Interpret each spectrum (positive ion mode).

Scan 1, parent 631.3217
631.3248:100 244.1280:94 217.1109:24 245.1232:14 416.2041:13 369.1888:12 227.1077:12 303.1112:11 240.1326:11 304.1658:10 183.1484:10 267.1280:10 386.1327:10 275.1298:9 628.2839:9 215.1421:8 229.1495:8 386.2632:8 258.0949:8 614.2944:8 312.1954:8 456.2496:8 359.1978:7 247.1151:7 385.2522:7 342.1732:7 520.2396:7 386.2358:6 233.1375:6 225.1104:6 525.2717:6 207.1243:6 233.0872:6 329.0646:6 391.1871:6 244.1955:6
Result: Ranked ion formulas (unconfirmed): C33H47N2O10+ (score 0.17, explains 92%); C28H47N4O12+ (score 0.09, explains 92%). RT 2.4 min.

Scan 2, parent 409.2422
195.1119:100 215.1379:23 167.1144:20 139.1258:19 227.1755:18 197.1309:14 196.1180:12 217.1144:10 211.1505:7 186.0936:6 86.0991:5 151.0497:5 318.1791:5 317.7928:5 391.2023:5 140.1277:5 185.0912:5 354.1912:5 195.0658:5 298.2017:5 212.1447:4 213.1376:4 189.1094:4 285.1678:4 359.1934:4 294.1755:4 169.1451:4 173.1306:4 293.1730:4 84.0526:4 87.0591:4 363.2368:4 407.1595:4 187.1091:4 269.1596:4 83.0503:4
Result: Ion C20H33N4O5+, likely [M+H]+ of C20H32N4O5; structure open. A better scan would help confirm this. RT 2.5 min.
Annotated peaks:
- 151.0497 C7H7N2O2+
- 167.1144 C4H15N4O3+
- 185.0912 C8H13N2O3+
- 195.1119 C10H15N2O2+
- 197.1309 C15H17+
- 212.1447 C15H18N+
- 213.1376 C14H17N2+
- 215.1379 C10H19N2O3+
- 227.1755 C12H23N2O2+
- 285.1678 C15H25O5+
- 298.2017 C16H28NO4+
- 318.1791 C17H24N3O3+ (loss of C3H9NO2)

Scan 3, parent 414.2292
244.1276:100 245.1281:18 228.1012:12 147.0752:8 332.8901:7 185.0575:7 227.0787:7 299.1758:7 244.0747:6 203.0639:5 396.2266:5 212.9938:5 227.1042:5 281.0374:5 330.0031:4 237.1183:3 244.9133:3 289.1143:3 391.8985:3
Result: Best ion formula, uncertain: C18H32N5O6+. A better scan would help confirm this. RT 1.7 min.
Annotated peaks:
- 147.0752 C5H11N2O3+
- 396.2266 C18H30N5O5+ (loss of H2O)
Structure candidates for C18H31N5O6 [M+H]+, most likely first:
- CCC(C)C(NC(=O)CN)C(=O)N1CCCC1C(=O)NC(CCC(N)=O)C(=O)O (in silico): 8%
- CC(C)CC(NC(=O)CN)C(=O)N1CCCC1C(=O)NC(CCC(N)=O)C(=O)O (in silico): 3%
- not listed: 89%

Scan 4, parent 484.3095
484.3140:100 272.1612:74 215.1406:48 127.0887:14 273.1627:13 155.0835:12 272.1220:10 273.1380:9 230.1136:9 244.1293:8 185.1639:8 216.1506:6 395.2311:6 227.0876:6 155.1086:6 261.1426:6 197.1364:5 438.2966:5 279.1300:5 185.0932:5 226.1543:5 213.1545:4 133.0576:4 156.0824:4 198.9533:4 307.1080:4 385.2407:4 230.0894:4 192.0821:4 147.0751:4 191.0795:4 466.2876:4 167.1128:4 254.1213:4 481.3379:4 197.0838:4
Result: Best ion formula, uncertain: C23H42N5O6+. RT 2.7 min.
Annotated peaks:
- 147.0751 C5H11N2O3+
- 155.0835 C12H11+
- 156.0824 C11H10N+
- 167.1128 C4H15N4O3+
- 185.0932 C8H13N2O3+
- 185.1639 C10H21N2O+
- 192.0821 C14H10N+
- 226.1543 C11H20N3O2+
- 227.0876 C18H11+
- 230.1136 C9H16N3O4+
- 244.1293 C10H18N3O4+
- 261.1426 C11H21N2O5+
- 272.1220 C11H18N3O5+
- 272.1612 C12H22N3O4+
- 279.1300 C9H19N4O6+
- 385.2407 C18H33N4O5+ (loss of C5H9NO)
- 484.3140 C23H42N5O6+ precursor
Structure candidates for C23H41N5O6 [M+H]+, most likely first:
- CC(C)CC(NC(=O)C(N)C(C)C)C(=O)NCC(=O)N1CCCC1C(=O)NC(C(=O)O)C(C)C: 13%
- CCC(C)C(N)C(=O)NC(C(=O)NCC(=O)N1CCCC1C(=O)NC(C(=O)O)C(C)C)C(C)C (in silico): 11%
- not listed: 76%

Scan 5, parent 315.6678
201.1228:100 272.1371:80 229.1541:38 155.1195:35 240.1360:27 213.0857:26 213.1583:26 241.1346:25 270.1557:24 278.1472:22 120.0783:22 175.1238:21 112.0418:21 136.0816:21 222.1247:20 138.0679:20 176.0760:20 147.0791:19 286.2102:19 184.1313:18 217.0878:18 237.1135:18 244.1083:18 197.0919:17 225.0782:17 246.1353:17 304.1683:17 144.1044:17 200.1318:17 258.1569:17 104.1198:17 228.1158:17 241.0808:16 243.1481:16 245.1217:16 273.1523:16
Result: By mass alone: 104.1198 C4H14N3+. RT 2.3 min.

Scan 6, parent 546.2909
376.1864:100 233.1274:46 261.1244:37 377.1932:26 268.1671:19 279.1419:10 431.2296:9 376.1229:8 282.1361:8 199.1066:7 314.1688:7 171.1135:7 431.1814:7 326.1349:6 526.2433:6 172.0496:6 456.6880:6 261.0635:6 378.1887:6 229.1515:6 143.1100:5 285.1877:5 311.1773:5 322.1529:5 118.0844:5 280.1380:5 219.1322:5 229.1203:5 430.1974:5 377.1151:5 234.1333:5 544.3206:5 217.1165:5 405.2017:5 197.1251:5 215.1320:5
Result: Best ion formula, uncertain: C27H40N5O7+. RT 2.5 min.
Annotated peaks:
- 171.1135 C8H15N2O2+
- 172.0496 C9H6N3O+
- 197.1251 C5H17N4O4+
- 199.1066 C9H15N2O3+
- 233.1274 C13H17N2O2+
- 285.1877 C19H25O2+
- 376.1229 C16H18N5O6+
- 377.1932 C21H29O6+
- 430.1974 C22H28N3O6+
- 431.1814 C22H27N2O7+
- 431.2296 C22H31N4O5+
Structure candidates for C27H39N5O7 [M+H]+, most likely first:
- CC(N)C(=O)NC(C(=O)N1CCCC1C(=O)NC(Cc1ccc(O)cc1)C(=O)N1CCCC1C(=O)O)C(C)C: 10%
- CCCC(NC(=O)C(C)N)C(=O)N1CCCC1C(=O)NC(Cc1ccc(O)cc1)C(=O)N1CCCC1C(=O)O (in silico): 4%
- not listed: 86%

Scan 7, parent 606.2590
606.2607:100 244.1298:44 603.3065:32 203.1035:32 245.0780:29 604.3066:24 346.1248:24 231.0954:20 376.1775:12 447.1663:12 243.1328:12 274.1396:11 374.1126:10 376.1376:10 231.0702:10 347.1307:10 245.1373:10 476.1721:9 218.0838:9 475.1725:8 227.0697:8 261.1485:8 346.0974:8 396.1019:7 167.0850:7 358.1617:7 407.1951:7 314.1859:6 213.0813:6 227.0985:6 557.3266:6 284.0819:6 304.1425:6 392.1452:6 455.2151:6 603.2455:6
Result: Best ion formula, uncertain: C24H40N5O13+. A better scan would help confirm this. RT 2.2 min.
Annotated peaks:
- 167.0850 C13H11+
- 203.1035 C8H15N2O4+
- 213.0813 C4H13N4O6+
- 227.0697 C14H11O3+
- 227.0985 C5H15N4O6+
- 243.1328 C11H19N2O4+
- 244.1298 C10H18N3O4+
- 261.1485 C16H21O3+
- 274.1396 C11H20N3O5+
- 314.1859 C18H24N3O2+
- 346.1248 C13H20N3O8+
- 358.1617 C15H24N3O7+
- 374.1126 C9H20N5O11+
- 376.1376 C14H22N3O9+
- 396.1019 C11H18N5O11+
- 475.1725 C23H27N2O9+
- 606.2607 C24H40N5O13+ precursor

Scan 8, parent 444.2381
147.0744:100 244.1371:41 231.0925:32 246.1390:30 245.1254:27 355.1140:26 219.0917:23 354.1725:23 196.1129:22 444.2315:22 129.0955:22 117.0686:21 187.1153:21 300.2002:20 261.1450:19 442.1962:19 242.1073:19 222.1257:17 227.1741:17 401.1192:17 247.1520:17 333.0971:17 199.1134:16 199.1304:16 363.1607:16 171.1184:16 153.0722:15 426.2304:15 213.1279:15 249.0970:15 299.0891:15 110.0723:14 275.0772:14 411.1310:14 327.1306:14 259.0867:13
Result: Losses from the precursor: H2O to 426.2304. By mass alone: 147.0744 C5H11N2O3+. RT 2.0 min.

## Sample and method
Instrument: maXis
Run type: blank
Title: Staphylococcus healthy skin isolates
